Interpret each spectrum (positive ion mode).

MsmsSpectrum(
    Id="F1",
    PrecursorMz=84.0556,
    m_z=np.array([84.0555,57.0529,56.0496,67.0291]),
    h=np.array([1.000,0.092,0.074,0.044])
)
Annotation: Best ion formula, uncertain: C3H6N3+. This scan alone may not settle the call. The spectrum may be mixed. RT = 2.8 min Energy setting: 40.

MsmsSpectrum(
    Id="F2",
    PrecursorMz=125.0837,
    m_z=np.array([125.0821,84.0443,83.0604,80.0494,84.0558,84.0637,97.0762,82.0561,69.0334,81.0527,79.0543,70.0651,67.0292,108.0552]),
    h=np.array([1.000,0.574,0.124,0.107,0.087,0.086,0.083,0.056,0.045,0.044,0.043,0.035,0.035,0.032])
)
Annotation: Fragments with one fitting formula: 108.0552 C5H6N3+, 97.0762 C5H9N2+, 84.0558 C3H6N3+, 84.0443 C4H6NO+, 83.0604 C4H7N2+, 80.0494 C5H6N+, 79.0543 C6H7+, 70.0651 C4H8N+, 69.0334 C4H5O+, 67.0292 C3H3N2+. Possible markers: 84.0443 (glutamate or glutamine fragment). No confident formula. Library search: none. The spectrum may be mixed. RT = 2.8 min Energy setting: 40.

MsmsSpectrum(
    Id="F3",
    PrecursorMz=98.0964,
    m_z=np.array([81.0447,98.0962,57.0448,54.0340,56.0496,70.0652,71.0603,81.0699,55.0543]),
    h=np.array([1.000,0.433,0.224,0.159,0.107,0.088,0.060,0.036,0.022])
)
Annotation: Ion C6H12N+, likely [M+H]+ of C6H11N; structure open. The spectrum may be mixed. RT = 2.9 min Energy setting: 40.

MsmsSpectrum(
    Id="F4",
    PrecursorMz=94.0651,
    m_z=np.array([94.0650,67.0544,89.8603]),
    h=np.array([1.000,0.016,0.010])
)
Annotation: Ion formula C6H8N+; adduct and structure open. This scan alone may not settle the call. Estimated probability 0.95. RT = 2.9 min Energy setting: 40.
Annotated peaks: 94.0650 = precursor; 67.0544 = C5H7+ (HCN lost)

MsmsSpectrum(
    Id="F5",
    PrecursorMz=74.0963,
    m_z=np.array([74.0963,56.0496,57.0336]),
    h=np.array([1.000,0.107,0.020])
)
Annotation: Ion formula C4H12N+; adduct and structure open. RT = 2.9 min Energy setting: 40.

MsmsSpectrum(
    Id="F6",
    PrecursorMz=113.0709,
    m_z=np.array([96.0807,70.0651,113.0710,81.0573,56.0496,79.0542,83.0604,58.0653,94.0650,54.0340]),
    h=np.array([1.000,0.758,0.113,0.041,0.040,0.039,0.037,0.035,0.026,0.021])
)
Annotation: Ion C5H9N2O+, likely [M+H]+ of C5H8N2O; structure open. The spectrum may be mixed. RT = 2.9 min Energy setting: 40.

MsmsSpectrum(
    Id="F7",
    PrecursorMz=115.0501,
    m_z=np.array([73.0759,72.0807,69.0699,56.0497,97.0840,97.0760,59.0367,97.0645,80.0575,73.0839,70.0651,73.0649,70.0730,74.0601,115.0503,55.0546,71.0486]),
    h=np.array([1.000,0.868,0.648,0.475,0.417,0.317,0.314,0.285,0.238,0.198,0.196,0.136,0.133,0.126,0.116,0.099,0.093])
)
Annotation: Best ion formula, uncertain: C4H7N2O2+. This spectrum alone may not be enough to confirm it. The spectrum may be mixed. RT = 2.9 min Energy setting: 40.

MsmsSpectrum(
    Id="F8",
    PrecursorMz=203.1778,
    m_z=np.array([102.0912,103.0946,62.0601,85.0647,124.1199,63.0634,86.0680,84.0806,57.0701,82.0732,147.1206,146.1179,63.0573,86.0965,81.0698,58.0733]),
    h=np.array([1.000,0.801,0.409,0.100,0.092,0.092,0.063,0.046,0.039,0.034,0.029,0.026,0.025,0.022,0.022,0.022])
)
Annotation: Possibly a dimer of the ion at 102.0912. No confident formula. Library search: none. The spectrum may be mixed. RT = 2.9 min Energy setting: 40.

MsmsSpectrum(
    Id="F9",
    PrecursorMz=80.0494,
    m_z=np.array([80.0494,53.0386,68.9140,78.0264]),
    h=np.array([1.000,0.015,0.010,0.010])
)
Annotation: Ion formula C5H6N+; adduct and structure open. RT = 2.9 min Energy setting: 40.

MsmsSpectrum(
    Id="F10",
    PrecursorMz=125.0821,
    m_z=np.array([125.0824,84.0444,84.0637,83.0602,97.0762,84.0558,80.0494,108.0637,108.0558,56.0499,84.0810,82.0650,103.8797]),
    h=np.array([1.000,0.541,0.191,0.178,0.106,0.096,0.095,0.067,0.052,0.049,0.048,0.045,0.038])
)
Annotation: Fragments with one fitting formula: 108.0558 C5H6N3+, 97.0762 C5H9N2+, 84.0810 C5H10N+, 84.0558 C3H6N3+, 84.0444 C4H6NO+, 83.0602 C4H7N2+, 82.0650 C5H8N+, 80.0494 C5H6N+, 56.0499 C3H6N+. Possible markers: 84.0444 (glutamate or glutamine fragment). No confident formula. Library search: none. The spectrum may be mixed. RT = 2.9 min Energy setting: 40.

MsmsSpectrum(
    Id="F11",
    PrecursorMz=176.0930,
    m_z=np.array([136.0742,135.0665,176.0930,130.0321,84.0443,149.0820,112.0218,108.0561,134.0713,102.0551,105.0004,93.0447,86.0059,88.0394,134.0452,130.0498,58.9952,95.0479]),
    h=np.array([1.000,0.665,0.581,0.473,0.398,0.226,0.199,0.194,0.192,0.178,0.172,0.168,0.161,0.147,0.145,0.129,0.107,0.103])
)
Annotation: Best ion formula, uncertain: C8H10N5+. Estimated probability 0.84. RT = 2.9 min Energy setting: 40.
Annotated peaks: 176.0930 = precursor; 149.0820 = C7H9N4+ (HCN lost); 136.0742 = C6H8N4+•; 135.0665 = C6H7N4+ (C2H3N lost); 134.0713 = C7H8N3+ (CH2N2 lost); 134.0452 = C5H4N5+ (C3H6 lost); 108.0561 = C5H6N3+ (C3H4N2 lost); 95.0479 = C4H5N3+•; 93.0447 = C5H5N2+ (C3H5N3 lost)

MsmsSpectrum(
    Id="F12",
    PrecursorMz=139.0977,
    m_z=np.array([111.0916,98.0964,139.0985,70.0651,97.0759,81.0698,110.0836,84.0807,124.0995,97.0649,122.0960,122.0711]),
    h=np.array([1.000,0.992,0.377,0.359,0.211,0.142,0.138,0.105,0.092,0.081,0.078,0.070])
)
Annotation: Ion C6H11N4+, likely [M+H]+ of C6H10N4; structure open. The spectrum may be mixed. RT = 2.9 min Energy setting: 40.

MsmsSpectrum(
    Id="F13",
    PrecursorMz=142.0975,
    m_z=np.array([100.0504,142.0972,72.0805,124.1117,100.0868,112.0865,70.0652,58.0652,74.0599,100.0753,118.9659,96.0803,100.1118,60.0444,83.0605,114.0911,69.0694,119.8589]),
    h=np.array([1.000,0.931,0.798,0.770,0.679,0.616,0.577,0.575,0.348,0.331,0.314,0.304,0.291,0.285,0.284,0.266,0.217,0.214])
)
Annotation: Ion C6H12N3O+, likely [M+H]+ of C6H11N3O; structure open. Estimated probability 0.73. The spectrum may be mixed. RT = 2.9 min Energy setting: 40.
Annotated peaks: 142.0972 = precursor; 112.0865 = C5H10N3+ (CH2O lost); 100.0868 = C4H10N3+ (C2H2O lost); 100.0753 = C5H10NO+ (CH2N2 lost); 100.0504 = C3H6N3O+ (C3H6 lost); 83.0605 = C4H7N2+ (C2H5NO lost); 74.0599 = C3H8NO+ (C3H4N2 lost); 72.0805 = C4H10N+ (C2H2N2O lost); 70.0652 = C4H8N+ (C2H4N2O lost); 69.0694 = C5H9+ (CH3N3O lost); 60.0444 = C2H6NO+ (C4H6N2 lost); 58.0652 = C3H8N+ (C3H4N2O lost)

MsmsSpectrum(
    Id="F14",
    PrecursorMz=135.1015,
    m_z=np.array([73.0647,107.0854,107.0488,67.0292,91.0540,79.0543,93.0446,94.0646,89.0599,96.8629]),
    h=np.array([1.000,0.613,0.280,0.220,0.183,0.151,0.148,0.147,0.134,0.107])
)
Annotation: Ion C6H15O3+, likely [M+H]+ of C6H14O3; structure open. RT = 2.9 min Energy setting: 40.

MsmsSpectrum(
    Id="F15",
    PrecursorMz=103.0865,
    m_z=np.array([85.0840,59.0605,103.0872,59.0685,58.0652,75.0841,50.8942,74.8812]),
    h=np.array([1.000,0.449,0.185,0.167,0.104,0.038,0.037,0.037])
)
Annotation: Precursor loses CH3NO to 58.0652. Fragments with one fitting formula: 59.0605 C2H7N2+, 58.0652 C3H8N+. No confident formula. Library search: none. RT = 2.9 min Energy setting: 40.

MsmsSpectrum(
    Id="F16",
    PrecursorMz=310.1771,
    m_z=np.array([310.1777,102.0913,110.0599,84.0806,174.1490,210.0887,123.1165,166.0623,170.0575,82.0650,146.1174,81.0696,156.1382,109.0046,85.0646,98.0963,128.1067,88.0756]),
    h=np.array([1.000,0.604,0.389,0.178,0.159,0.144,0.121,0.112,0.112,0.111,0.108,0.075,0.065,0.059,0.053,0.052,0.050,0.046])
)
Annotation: Tentative formulas, best first: C13H29NO5P+, score 0.56. Under C13H29NO5P+: fragments: 210.0887 C7H17NO4P+, 174.1490 C9H20NO2+, 170.0575 C4H13NO4P+, 166.0623 C5H13NO3P+, 156.1382 C9H18NO+, 146.1174 C7H16NO2+, 128.1067 C7H14NO+, 123.1165 C9H15+, 110.0599 C6H8NO+, 109.0046 C2H6O3P+, 102.0913 C5H12NO+, 98.0963 C6H12N+, 88.0756 C4H10NO+, 85.0646 C5H9O+, 84.0806 C5H10N+, 82.0650 C5H8N+, 81.0696 C6H9+. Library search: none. RT = 2.9 min Energy setting: 40.

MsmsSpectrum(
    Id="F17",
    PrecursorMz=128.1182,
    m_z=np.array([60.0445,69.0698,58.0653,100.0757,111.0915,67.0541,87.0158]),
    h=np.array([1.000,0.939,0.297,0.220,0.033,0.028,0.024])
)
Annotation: Ion C6H14N3+, likely [M+H]+ of C6H13N3; structure open. Estimated probability 0.75. The spectrum may be mixed. RT = 2.9 min Energy setting: 40.
Ranked candidates for C6H13N3 [M+H]+: Galegine, CC(C)=CCNC(=N)N 0.33; 2-pent-4-enylguanidine, C=CCCCN=C(N)N 0.07; not listed 0.60
Annotated peaks: 69.0698 = C5H9+ (CH5N3 lost); 58.0653 = C3H8N+ (C3H6N2 lost)

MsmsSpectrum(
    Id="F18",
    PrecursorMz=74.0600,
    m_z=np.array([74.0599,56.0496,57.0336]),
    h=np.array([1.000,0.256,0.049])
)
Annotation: Ion C3H8NO+, likely [M+H]+ of C3H7NO; structure open. Estimated probability 0.92. The spectrum may be mixed. RT = 2.9 min Energy setting: 40.
Ranked candidates for C3H7NO [M+H]+: Aminoacetone, CC(=O)CN 0.32; not listed 0.68
Annotated peaks: 74.0599 = precursor; 57.0336 = C3H5O+ (NH3 lost); 56.0496 = C3H6N+ (H2O lost)

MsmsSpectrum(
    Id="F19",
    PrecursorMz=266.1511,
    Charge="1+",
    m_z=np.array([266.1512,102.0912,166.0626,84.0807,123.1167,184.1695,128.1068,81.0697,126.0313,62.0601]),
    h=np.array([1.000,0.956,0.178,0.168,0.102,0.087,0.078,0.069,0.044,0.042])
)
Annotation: Fragments with one fitting formula: 128.1068 C7H14NO+, 123.1167 C9H15+, 102.0912 C5H12NO+, 84.0807 C5H10N+, 81.0697 C6H9+. Possible markers: 84.0807 (lysine or pipecolate immonium). Tentative formulas, best first: C11H25NO4P+, score 0.24; C13H25KNO2+, score 0.09. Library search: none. RT = 2.9 min Energy setting: 40.

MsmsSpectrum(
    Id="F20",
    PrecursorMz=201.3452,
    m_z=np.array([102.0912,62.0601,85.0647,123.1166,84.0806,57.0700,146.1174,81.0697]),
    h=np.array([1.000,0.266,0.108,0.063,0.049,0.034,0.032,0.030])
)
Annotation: No confident formula. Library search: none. RT = 2.9 min Energy setting: 40.

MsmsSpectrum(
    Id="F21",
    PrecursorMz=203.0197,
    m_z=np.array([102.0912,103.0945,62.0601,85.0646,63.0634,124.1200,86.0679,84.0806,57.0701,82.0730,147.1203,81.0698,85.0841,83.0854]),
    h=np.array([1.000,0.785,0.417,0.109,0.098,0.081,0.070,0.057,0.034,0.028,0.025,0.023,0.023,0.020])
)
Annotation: No confident formula. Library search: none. The spectrum may be mixed. RT = 2.9 min Energy setting: 40.

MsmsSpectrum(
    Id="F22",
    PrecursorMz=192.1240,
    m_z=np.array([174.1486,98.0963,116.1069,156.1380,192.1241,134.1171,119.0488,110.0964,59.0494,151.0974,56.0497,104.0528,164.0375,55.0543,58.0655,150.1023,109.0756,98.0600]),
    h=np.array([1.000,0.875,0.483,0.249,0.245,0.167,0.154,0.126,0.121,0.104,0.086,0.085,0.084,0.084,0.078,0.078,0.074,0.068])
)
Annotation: Best ion formula, uncertain: C9H14N5+. This spectrum alone may not be enough to confirm it. The spectrum may be mixed. RT = 2.9 min Energy setting: 40.

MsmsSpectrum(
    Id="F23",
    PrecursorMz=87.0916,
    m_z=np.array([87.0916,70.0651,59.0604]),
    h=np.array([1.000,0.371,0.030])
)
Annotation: Tentatively Piperazine, C1CNCCN1 (C4H10N2, [M+H]+). Estimated probability 0.69. RT = 2.9 min Energy setting: 40.
Ranked candidates for C4H10N2 [M+H]+: Piperazine, C1CNCCN1 0.69; pyrrolidin-3-amine, NC1CCNC1 0.04; not listed 0.27
Annotated peaks: 87.0916 = precursor; 70.0651 = C4H8N+ (NH3 lost); 59.0604 = C2H7N2+ (C2H4 lost)

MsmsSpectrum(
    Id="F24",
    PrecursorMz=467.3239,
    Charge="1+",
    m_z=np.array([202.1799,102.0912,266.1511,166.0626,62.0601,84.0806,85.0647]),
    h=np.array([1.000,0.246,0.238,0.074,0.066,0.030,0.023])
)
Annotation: Fragments with one fitting formula: 102.0912 C5H12NO+, 62.0601 C2H8NO+. Tentative formulas, best first: C27H44N2NaO3+, score 0.10. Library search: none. RT = 3.0 min Energy setting: 40.

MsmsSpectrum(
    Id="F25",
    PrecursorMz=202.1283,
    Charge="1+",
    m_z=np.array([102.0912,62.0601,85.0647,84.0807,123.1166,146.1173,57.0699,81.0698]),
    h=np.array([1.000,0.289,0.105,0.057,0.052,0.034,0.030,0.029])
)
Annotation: No confident formula. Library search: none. The spectrum may be mixed. RT = 3.0 min Energy setting: 40.

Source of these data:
Instrument: Thermo Q Exactive HF-X Orbitrap
Method: data-dependent MS/MS, positive mode
Run type: pooled QC
Sample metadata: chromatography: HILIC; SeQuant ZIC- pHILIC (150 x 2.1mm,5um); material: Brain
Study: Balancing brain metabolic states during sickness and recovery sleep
